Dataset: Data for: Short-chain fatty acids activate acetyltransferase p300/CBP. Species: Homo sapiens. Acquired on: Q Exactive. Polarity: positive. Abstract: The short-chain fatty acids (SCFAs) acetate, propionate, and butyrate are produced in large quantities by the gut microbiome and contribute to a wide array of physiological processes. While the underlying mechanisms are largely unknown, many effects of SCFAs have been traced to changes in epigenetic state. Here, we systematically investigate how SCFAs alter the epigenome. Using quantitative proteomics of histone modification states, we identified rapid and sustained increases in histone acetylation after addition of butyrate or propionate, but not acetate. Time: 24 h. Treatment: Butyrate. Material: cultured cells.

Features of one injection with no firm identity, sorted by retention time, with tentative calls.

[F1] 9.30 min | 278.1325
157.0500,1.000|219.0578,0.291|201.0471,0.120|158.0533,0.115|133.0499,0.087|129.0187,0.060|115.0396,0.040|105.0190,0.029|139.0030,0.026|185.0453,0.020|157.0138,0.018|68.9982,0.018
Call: Likely Triethyl citrate, CCOC(=O)CC(O)(CC(=O)OCC)C(=O)OCC (C12H20O7, [M+H]+). The selected precursor is its M+1 isotope peak.

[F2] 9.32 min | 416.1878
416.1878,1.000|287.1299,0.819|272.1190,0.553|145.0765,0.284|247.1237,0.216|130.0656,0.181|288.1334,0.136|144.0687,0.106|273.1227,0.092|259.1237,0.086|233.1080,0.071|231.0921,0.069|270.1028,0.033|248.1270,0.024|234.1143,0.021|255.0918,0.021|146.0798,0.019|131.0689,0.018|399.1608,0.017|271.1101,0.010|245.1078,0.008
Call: By mass alone: 145.0765 C9H9N2+, 130.0656 C9H8N+. Possible markers: 130.0656 (indole methylene).

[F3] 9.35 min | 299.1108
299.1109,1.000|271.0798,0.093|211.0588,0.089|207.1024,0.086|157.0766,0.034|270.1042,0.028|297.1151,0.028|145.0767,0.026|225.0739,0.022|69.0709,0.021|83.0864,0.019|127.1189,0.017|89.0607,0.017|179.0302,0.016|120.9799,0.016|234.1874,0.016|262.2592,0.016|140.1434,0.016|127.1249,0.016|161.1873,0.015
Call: Likely Triethyl citrate, CCOC(=O)CC(O)(CC(=O)OCC)C(=O)OCC (C12H20O7, [M+Na]+).
Candidates for C12H20O7 [M+Na]+, with the chance of each: Triethyl citrate, CCOC(=O)CC(O)(CC(=O)OCC)C(=O)OCC, p=0.84; something else, p=0.16
Peaks: m/z 69.0709 C5H9+; m/z 83.0864 C6H11+; m/z 89.0607 C4H9O2+; m/z 207.1024 C12H15O3+ (loss of H5NaO4); m/z 211.0588 C8H12NaO5+ (loss of C4H8O2); m/z 225.0739 C9H14NaO5+ (loss of C3H6O2); m/z 271.0798 C10H16NaO7+ (loss of C2H4); m/z 299.1109 C12H20NaO7+ (precursor)

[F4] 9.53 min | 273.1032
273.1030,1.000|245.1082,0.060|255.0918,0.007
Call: C18H13N2O+; most likely C18H12N2O as [M+H]+. No structure assigned.
Peaks: m/z 245.1082 C17H13N2+ (loss of CO); m/z 255.0918 C18H11N2+ (loss of H2O); m/z 273.1030 C18H13N2O+ (precursor)

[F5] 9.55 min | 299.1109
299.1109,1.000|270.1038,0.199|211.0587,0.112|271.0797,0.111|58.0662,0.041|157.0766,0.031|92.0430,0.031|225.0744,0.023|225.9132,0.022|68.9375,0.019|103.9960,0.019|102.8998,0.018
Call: Ion formula C12H20NaO7+; adduct and structure open. A better scan would help confirm this.

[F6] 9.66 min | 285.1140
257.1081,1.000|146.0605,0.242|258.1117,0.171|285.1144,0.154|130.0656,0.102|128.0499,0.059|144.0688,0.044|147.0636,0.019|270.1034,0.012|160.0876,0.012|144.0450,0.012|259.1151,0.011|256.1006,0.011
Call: Best ion formula, uncertain: C18H13N4+.

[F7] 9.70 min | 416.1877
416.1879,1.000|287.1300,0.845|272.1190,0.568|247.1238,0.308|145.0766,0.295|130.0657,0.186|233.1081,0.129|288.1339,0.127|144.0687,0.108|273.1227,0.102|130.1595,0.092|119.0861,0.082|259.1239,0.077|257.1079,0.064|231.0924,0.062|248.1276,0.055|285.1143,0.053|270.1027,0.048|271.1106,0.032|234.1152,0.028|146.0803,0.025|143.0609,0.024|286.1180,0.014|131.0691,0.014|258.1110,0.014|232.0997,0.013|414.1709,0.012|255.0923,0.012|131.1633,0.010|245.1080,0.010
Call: By mass alone: 145.0766 C9H9N2+, 130.1595 C8H20N+, 130.0657 C9H8N+, 119.0861 C9H11+. Possible markers: 130.0657 (indole methylene).

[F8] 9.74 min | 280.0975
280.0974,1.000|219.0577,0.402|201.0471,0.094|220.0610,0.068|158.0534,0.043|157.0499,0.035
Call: Best ion formula, uncertain: C18H16OP+. The selected precursor is its M+1 isotope peak.
